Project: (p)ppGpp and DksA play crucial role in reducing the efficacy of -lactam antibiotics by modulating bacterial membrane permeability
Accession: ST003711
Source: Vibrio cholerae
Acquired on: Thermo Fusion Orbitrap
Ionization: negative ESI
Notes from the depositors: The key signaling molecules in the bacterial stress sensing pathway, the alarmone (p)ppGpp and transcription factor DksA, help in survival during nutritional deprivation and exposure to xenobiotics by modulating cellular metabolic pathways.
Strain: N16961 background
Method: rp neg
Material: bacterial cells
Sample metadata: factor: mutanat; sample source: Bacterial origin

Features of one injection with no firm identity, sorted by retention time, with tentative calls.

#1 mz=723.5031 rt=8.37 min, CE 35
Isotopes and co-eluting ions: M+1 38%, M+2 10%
677.4966 100 C36H65N6O6- loss of CH2O2
225.1605 12 C12H21N2O2-
678.4993 5
130.0870 5 C6H12NO2-
723.5016 4 precursor
112.0763 3
338.2450 3
659.4849 3
207.1502 3
337.2607 2
129.1026 2
224.1760 2
Ion formula probably C37H67N6O8-.

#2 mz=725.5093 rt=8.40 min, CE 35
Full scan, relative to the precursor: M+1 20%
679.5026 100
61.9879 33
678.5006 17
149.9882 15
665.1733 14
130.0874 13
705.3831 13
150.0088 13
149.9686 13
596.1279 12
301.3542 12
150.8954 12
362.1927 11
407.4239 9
Ion formula probably C37H67N6O8-. The selected precursor is its M+2 isotope peak.

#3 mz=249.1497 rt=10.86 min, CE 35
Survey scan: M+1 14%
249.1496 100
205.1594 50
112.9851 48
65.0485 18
Ion formula C15H21O3-; adduct and structure open.
